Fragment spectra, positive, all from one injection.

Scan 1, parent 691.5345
**+ [up to 5%]** 100.1156, 143.1535 [C8H19N2+], 571.3448, 572.3674, 593.5210, 631.3501, 638.1727, 673.5016, 673.5449, 689.3265
**++ [5 to 20%]** 631.3915
**+++ [over 20%]** 184.0730 [C5H15NO4P+], 691.5383 [precursor]
ID: Likely the lipid SM 32:1;O3 (C37H75N2O7P, [M+H]+). This scan alone may not settle the call. Retention time: 294 s.

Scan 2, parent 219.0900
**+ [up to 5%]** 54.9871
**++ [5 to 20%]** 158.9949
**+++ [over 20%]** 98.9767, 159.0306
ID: Likely metal adduct ion. Retention time: 295 s.

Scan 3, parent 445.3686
**+ [up to 5%]** 69.0726, 83.0868, 95.0854 [C7H11+], 151.0769, 163.1497, 164.0849, 165.0933, 177.0900 [C11H13O2+], 179.0685, 179.1063 [C11H15O2+], 203.1056 [C13H15O2+], 217.1171, 301.2127, 305.2039, 362.1979, 375.2922, 375.3018, 385.3474 [C27H45O+ loss of C2H4O2], 385.3677, 409.3428, 417.3672, 427.3740
**++ [5 to 20%]** 139.0752 [C8H11O2+], 289.2906 [C21H37+ loss of C8H12O3], 307.3018 [C21H39O+ loss of C8H10O2], 427.3440, 428.3639 [C29H48O2+•]
**+++ [over 20%]** 445.3649 [precursor]
ID: Tentative composition C29H49O3+. Retention time: 295 s.
Candidates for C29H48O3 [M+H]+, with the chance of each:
  8% Cc1c(C)c2c(c(C)c1O)C(=O)CC(C)(CCCC(C)CCCC(C)CCCC(C)C)O2
  4% Cc1c(C)c2c(c(C)c1O)CC(=O)C(C)(CCCC(C)CCCC(C)CCCC(C)C)O2
  88% something else

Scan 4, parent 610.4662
**++ [5 to 20%]** 593.4413 [C35H61O7+ loss of NH3]
**+++ [over 20%]** 165.0897, 431.3862 [C29H51O2+ loss of C6H13NO5], 610.4662 [precursor]
ID: Tentatively Cc1c(C)c2c(c(C)c1OC1OC(CO)C(O)C(O)C1O)CCC(C)(CCCC(C)CCCC(C)CCCC(C)C)O2 or a related isomer (C35H60O7, [M+NH4]+). Class: Prenol lipids. Retention time: 295 s.
Candidates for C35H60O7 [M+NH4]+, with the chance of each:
  68% Cc1c(C)c2c(c(C)c1OC1OC(CO)C(O)C(O)C1O)CCC(C)(CCCC(C)CCCC(C)CCCC(C)C)O2
  5% Cc1c(C)c2c(c(C)c1OC1OC(C(O)CO)C(O)C1O)CCC(C)(CCCC(C)CCCC(C)CCCC(C)C)O2
  27% something else

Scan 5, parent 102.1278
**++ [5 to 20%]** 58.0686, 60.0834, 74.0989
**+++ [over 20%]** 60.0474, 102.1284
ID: Tentative composition C6H16N+. Retention time: 297 s.

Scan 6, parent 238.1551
**+ [up to 5%]** 113.0319, 122.0614, 123.1165 [C9H15+ loss of C3H5N3O2], 137.0225, 155.0835, 155.1265, 165.0903 [C10H13O2+ loss of C2H7N3], 178.0518, 203.0850
**++ [5 to 20%]** 88.1132 [C5H14N+ loss of C7H6N2O2], 95.0269, 98.9739, 112.0530, 127.0843, 137.0347 [C6H5N2O2+ loss of C6H15N], 154.0541, 154.0973 [C7H12N3O+ loss of C5H8O], 179.0759, 193.1634, 196.9167, 210.1584
**+++ [over 20%]** 84.0818 [C5H10N+ loss of C7H10N2O2], 196.1097, 196.1430 [C10H18N3O+ loss of C2H2O], 221.1509 [C12H19N3O+•], 238.1540 [precursor]
ID: Tentative composition C12H20N3O2+. This scan alone may not settle the call. Retention time: 298 s.

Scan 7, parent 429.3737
**+ [up to 5%]** 88.1151, 101.1102, 102.1318
**++ [5 to 20%]** 137.0968 [C9H13O+], 205.1217 [C13H17O2+], 383.3321 [C27H43O+ loss of C2H6O]
**+++ [over 20%]** 165.0907 [C10H13O2+], 429.3724 [precursor]
ID: The ion is C29H49O2+. This scan alone may not settle the call. Retention time: 298 s.

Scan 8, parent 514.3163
**+ [up to 5%]** 135.0804 [C9H11O+], 281.1354, 456.3238 [C29H44O4+•], 512.6727
**++ [5 to 20%]** 100.1127 [C6H14N+], 119.0847 [C9H11+], 415.2140
**+++ [over 20%]** 514.3167 [precursor]
ID: Tentative composition C30H44NO6+. This scan alone may not settle the call. Retention time: 299 s.

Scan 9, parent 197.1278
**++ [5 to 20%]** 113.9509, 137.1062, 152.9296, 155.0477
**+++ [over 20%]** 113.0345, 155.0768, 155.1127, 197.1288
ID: Tentative composition C10H17N2O2+. This scan alone may not settle the call. Retention time: 300 s.

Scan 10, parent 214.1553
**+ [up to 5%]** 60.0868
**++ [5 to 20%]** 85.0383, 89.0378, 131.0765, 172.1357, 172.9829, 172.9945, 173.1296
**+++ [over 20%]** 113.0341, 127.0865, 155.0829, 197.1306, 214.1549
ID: Tentative composition C10H20N3O2+. This scan alone may not settle the call. Retention time: 300 s.

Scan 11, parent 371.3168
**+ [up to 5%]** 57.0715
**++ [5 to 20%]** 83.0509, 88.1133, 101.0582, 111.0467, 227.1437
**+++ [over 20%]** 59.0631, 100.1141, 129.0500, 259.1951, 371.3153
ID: The ion is C22H43O4+. This scan alone may not settle the call. Retention time: 300 s.

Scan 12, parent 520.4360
**+ [up to 5%]** 70.0689, 89.0631, 421.3705 [C27H49O3+ loss of C3H10NNaO]
**++ [5 to 20%]** 100.1134, 133.0865, 184.0796, 391.1989, 503.2315, 503.3439
**+++ [over 20%]** 88.0765 [C4H10NO+], 88.1130 [C5H14N+], 503.3041
ID: Tentative composition C30H59NNaO4+. This ion alone may not settle the call. Retention time: 301 s.

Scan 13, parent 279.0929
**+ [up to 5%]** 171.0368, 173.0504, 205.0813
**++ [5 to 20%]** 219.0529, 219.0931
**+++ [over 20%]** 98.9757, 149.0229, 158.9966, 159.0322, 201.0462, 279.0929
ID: The ion is C18H16OP+. Some main peaks are unassigned, so the spectrum may be mixed. Retention time: 302 s.

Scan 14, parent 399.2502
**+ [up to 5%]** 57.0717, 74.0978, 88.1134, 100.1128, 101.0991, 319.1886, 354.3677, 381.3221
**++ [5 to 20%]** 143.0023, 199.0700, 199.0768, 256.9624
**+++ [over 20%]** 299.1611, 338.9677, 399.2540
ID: [M+H]+ of C18H39O7P: Tri(butoxyethyl)phosphate, CCCCOCCOP(=O)(OCCOCCCC)OCCOCCCC, or an isomer much like it. Retention time: 303 s.

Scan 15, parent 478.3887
**+ [up to 5%]** 216.1464, 223.0495, 272.2072, 305.0345, 335.1697
**++ [5 to 20%]** 88.0753 [C4H10NO+], 271.2213, 279.1119, 280.1177, 336.1789, 361.0970, 362.0894, 417.1613, 433.3290 [C27H45O4+ loss of C2H7N]
**+++ [over 20%]** 88.1131 [C5H14N+], 418.1584, 478.3882 [precursor]
ID: Tentative composition C29H52NO4+. Retention time: 303 s.

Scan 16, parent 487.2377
**+ [up to 5%]** 147.1153, 305.0366
**++ [5 to 20%]** 147.0206 [C5H8O3P+], 361.0998
**+++ [over 20%]** 417.1586 [C19H31O6P2+ loss of C5H10], 487.2372 [precursor]
ID: Likely formula C24H40O6P2 ([M+H]+, ion C24H41O6P2+). Retention time: 303 s.
Candidates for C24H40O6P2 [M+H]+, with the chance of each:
  20% CC(C)(C)COP1OCC2(CO1)COP(Oc1ccc(C(C)(C)C)cc1C(C)(C)C)OC2 (in silico)
  80% something else

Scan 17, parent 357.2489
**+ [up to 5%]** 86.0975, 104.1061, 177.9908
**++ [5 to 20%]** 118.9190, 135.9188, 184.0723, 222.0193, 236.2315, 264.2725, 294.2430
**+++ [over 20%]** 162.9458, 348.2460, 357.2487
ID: Small ions: 104.1061 C5H14NO+, 86.0975 C5H12N+. Retention time: 305 s.

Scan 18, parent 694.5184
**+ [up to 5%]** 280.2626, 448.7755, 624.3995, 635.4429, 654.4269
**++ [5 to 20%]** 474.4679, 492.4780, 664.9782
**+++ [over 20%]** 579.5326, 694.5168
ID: Candidate ion formulas, none certain: C40H73NO6P+, score 0.32. Retention time: 306 s.

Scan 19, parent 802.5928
**+ [up to 5%]** 698.5312
**+++ [over 20%]** 184.0730 [C5H15NO4P+], 784.5835 [C44H83NO8P+ loss of H2O]
ID: Tentative composition C44H85NO9P+. This scan alone may not settle the call. Retention time: 306 s.

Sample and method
Run type: pooled QC
Method: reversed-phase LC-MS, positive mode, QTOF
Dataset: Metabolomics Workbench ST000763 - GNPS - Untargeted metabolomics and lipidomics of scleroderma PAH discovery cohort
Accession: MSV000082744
